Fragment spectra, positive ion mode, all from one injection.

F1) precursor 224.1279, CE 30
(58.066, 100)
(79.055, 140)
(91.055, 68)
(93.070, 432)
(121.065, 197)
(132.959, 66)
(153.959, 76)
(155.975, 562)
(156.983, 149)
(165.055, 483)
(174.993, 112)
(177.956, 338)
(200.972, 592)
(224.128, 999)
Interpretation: Best ion formula, uncertain: C12H18NO3+. The spectrum may be mixed. tR 18.8 min.

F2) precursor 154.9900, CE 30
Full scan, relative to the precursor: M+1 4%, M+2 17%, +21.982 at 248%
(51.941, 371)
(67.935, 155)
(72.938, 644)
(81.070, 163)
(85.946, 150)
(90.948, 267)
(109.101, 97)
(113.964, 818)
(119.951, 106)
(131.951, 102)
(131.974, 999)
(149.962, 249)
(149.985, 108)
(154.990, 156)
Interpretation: Likely inorganic or metal-containing ion. (p = 0.80). tR 18.9 min.

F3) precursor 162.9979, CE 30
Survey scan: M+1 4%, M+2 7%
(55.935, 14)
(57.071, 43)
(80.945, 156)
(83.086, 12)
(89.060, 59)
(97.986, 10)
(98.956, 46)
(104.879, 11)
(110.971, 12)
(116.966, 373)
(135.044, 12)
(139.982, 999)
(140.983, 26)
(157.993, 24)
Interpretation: Likely inorganic or metal-containing ion. (p = 0.80). tR 18.9 min.

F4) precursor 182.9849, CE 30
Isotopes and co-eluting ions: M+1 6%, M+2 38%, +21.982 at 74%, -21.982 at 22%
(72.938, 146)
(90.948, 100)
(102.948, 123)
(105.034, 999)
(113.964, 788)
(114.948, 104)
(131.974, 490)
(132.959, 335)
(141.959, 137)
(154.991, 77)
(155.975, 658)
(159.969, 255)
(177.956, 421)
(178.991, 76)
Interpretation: Likely inorganic or metal-containing ion. (p = 0.80). tR 18.9 min.

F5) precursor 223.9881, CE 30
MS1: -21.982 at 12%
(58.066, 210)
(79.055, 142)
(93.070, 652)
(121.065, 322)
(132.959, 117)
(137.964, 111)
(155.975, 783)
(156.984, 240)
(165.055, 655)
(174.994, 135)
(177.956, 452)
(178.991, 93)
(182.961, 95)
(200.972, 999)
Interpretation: Likely inorganic or metal-containing ion. This scan alone may not settle the call. (p = 0.78). tR 18.9 min.

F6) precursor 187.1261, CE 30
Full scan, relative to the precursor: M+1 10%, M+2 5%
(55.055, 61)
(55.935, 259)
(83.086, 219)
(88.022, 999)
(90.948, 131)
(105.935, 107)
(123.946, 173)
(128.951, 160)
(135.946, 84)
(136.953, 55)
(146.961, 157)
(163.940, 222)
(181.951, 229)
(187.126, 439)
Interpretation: Composition C9H19N2S+; not identified further. This scan alone may not settle the call. tR 18.9 min.

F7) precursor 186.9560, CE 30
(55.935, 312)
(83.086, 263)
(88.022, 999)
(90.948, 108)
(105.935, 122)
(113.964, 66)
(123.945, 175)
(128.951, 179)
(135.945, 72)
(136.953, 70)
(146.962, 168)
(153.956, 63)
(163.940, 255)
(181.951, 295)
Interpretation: Likely inorganic or metal-containing ion. (p = 0.80) The spectrum may be mixed. tR 18.9 min.

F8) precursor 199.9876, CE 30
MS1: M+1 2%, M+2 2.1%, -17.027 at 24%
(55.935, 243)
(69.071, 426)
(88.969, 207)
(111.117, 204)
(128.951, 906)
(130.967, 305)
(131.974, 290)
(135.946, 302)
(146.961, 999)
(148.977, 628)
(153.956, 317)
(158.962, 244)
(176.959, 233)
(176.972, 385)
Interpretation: Likely inorganic or metal-containing ion. (p = 0.80). tR 18.9 min.

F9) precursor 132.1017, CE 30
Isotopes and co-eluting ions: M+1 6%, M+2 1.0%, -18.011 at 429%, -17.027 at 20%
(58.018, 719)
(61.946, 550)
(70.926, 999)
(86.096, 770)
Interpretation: Likely formula C6H13NO2 ([M+H]+, ion C6H14NO2+). Some main peaks are unassigned, so the spectrum may be mixed. tR 19.0 min.

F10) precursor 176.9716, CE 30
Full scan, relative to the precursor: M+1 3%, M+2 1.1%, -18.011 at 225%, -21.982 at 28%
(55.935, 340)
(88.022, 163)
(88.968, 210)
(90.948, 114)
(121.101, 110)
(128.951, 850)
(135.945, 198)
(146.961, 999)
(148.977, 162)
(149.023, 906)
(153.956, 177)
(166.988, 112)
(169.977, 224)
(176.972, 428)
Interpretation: Likely inorganic or metal-containing ion. (p = 0.80). tR 19.0 min.

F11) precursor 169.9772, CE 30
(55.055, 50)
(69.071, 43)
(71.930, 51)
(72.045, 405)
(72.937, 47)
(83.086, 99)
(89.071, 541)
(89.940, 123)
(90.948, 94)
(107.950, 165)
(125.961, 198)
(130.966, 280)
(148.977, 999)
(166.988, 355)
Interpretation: Likely inorganic or metal-containing ion. (p = 0.80). tR 19.0 min.

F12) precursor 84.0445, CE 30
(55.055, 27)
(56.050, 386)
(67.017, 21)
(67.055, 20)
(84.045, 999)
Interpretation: Likely formula C4H5NO ([M+H]+, ion C4H6NO+). (p = 0.80) The spectrum may be mixed. tR 19.0 min.
Assigned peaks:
- 84.045: C4H6NO+ (precursor)
- 67.017: C4H3O+ loss of NH3
- 56.050: C3H6N+ loss of CO

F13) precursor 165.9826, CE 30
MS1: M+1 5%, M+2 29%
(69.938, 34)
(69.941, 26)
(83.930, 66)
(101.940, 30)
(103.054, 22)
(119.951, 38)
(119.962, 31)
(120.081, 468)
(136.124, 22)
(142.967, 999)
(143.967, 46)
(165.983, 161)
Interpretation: Likely inorganic or metal-containing ion. (p = 0.80). tR 19.0 min.

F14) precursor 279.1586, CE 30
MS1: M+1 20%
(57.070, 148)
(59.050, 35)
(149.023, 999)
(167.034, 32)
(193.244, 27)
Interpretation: Likely formula C16H22O4 ([M+H]+, ion C16H23O4+). Class: Benzene and substituted derivatives. (p = 0.99). tR 19.0 min.
Chance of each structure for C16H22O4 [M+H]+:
- Diisobutyl phthalate, CC(C)COC(=O)c1ccccc1C(=O)OCC(C)C, p=0.28
- Dibutyl phthalate, CCCCOC(=O)c1ccccc1C(=O)OCCCC, p=0.16
- MEHP, CCCCC(CC)COC(=O)c1ccccc1C(=O)O, p=0.03
- other, p=0.53
Assigned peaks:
- 149.023: C8H5O3+
- 57.070: C4H9+

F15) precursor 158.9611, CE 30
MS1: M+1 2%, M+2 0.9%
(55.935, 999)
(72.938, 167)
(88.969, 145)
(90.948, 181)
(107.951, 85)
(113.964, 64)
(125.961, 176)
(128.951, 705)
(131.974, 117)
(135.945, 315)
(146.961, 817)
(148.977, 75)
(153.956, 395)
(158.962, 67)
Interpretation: Likely inorganic or metal-containing ion. (p = 0.80). tR 19.1 min.

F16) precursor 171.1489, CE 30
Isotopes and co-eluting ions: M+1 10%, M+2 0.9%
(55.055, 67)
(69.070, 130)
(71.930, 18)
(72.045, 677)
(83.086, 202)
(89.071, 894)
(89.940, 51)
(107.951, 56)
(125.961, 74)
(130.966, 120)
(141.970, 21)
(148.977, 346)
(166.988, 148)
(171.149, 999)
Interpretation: Likely formula C9H18N2O ([M+H]+, ion C9H19N2O+). (p = 0.87). tR 19.1 min.
Chance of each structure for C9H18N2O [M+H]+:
- 3-Cyclohexyl-1,1-dimethylurea, CN(C)C(=O)NC1CCCCC1, p=0.49
- other, p=0.51
Assigned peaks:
- 171.149: C9H19N2O+ (precursor)
- 89.071: C3H9N2O+ loss of C6H10
- 83.086: C6H11+ loss of C3H8N2O
- 72.045: C3H6NO+ loss of C6H13N
- 69.070: C5H9+
- 55.055: C4H7+

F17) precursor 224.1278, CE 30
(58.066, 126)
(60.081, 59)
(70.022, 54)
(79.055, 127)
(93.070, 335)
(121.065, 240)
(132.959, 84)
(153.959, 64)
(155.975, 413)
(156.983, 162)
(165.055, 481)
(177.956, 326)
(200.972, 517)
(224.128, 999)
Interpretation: Best ion formula, uncertain: C12H18NO3+. The spectrum may be mixed. tR 19.1 min.

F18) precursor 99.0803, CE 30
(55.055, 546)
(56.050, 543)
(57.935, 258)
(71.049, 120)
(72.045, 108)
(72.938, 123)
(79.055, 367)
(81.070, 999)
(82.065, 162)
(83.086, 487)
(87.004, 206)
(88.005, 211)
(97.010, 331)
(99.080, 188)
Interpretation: Likely formula C6H10O ([M+H]+, ion C6H11O+). The spectrum may be mixed. tR 19.1 min.

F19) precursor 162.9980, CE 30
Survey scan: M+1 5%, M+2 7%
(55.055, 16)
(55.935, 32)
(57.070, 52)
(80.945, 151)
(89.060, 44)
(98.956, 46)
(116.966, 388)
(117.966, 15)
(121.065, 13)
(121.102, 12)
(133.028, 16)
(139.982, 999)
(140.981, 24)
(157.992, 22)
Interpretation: Likely inorganic or metal-containing ion. (p = 0.80). tR 19.1 min.

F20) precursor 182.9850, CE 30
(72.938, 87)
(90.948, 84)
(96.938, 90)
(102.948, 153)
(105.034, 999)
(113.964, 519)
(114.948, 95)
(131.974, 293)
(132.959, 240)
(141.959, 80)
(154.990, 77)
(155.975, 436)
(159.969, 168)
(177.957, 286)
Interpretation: Likely inorganic or metal-containing ion. (p = 0.80) The spectrum may be mixed. tR 19.1 min.

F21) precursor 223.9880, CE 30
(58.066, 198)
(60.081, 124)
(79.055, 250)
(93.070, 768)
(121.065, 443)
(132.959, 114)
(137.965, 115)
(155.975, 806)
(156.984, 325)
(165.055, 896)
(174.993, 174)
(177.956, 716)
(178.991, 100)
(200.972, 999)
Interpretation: Unknown. The spectrum may be mixed. tR 19.1 min.

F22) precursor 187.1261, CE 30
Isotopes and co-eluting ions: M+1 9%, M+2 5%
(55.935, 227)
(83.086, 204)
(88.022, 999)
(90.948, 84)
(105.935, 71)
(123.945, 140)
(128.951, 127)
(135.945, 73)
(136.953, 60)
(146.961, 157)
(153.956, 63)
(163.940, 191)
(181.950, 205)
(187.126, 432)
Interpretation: Best ion formula, uncertain: C9H19N2S+. The call may need more than this one scan. (p = 0.80). tR 19.2 min.
Chance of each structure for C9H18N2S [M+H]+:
- 3-cyclohexyl-1,1-dimethylthiourea, CN(C)C(=S)NC1CCCCC1, p=0.41
- other, p=0.59
Assigned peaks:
- 187.126: C9H19N2S+ (precursor)
- 88.022: C3H6NS+ loss of C6H13N
- 83.086: C6H11+

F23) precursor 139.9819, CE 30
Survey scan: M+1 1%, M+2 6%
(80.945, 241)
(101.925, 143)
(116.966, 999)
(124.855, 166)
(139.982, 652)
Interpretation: Likely inorganic or metal-containing ion. (p = 0.80). tR 19.2 min.

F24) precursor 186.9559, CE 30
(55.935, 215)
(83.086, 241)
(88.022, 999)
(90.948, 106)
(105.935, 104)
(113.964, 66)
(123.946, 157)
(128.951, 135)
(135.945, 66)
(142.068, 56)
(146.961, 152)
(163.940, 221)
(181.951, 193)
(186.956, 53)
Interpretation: Likely inorganic or metal-containing ion. (p = 0.80) The spectrum may be mixed. tR 19.2 min.

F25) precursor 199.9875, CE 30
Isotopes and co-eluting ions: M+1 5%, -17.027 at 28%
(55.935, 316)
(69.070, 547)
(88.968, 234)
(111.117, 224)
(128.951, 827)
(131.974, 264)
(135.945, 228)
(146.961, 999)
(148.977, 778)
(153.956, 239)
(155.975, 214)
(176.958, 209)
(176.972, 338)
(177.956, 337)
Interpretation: Likely inorganic or metal-containing ion. (p = 0.80). tR 19.2 min.

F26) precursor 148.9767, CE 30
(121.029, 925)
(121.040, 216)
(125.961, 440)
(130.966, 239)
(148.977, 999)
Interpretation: Reads as iron adduct ion (FeC2H7NO3+). (p = 0.94) The spectrum may be mixed. tR 19.2 min.

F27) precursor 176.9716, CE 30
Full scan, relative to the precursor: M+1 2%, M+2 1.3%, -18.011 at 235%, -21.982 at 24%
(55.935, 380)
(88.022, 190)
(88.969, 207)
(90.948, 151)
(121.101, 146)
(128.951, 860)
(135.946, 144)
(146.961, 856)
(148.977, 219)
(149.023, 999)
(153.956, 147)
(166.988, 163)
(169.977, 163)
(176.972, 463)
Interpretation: Likely inorganic or metal-containing ion. (p = 0.80). tR 19.2 min.

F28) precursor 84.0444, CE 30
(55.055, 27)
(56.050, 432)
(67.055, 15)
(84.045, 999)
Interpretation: Likely formula C4H5NO ([M+H]+, ion C4H6NO+). (p = 0.80) The spectrum may be mixed. tR 19.3 min.
Assigned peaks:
- 84.045: C4H6NO+ (precursor)
- 56.050: C3H6N+ loss of CO

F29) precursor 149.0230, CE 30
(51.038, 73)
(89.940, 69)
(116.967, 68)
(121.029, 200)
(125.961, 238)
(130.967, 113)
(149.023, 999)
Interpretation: Composition C8H5O3+; not identified further. This scan alone may not settle the call. The spectrum may be mixed. tR 19.3 min.

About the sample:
Mass spectrometer: Thermo Scientific Q Exactive Plus
